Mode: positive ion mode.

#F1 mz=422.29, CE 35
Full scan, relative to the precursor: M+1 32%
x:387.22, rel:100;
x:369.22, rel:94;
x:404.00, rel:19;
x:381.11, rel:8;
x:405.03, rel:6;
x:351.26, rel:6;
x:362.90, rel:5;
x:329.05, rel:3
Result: Ion formula probably C24H40NO5+. This spectrum alone may not be enough to confirm it. RT = 55.3 min

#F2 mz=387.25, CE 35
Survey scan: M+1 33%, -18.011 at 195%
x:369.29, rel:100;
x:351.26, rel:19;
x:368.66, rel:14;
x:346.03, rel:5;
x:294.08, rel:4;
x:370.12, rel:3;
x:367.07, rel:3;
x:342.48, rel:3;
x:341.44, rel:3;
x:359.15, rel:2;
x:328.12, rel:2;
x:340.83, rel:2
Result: Ion formula probably C24H35O4+. This spectrum alone may not be enough to confirm it. RT = 55.4 min

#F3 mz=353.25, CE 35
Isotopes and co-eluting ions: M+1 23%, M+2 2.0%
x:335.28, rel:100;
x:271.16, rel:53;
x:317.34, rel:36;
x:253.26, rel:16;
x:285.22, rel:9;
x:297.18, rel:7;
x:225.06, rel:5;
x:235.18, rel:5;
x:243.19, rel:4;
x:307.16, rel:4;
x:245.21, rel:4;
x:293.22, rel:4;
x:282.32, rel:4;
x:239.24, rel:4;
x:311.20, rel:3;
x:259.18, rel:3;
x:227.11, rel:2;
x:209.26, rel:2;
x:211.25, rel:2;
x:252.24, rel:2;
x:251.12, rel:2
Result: Ion formula probably C24H33O2+. This spectrum alone may not be enough to confirm it. RT = 55.9 min

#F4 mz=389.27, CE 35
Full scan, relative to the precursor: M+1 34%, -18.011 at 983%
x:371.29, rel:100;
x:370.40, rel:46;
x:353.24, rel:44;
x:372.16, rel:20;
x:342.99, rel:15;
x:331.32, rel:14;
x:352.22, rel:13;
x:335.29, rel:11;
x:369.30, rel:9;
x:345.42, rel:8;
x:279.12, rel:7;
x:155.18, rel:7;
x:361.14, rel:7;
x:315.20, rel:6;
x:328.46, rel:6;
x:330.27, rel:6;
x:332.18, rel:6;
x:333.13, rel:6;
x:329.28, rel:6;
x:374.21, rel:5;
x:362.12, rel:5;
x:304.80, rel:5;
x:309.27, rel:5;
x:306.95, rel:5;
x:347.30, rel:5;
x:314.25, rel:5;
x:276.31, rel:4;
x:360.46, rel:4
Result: Ion formula probably C24H37O4+. This spectrum alone may not be enough to confirm it. RT = 58.3 min

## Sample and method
Species: Homo sapiens
Mass spectrometer: Thermo LTQ XL
Material: sweat
Treatment: exercise on treadmill
Method: gel loaded with 2ug_Protein
Fraction: gel slice G
Run details: chromatography: Reversed phase; Easy-Spray PepMap 50µm x 150µm, 100Å, 2µm
Study: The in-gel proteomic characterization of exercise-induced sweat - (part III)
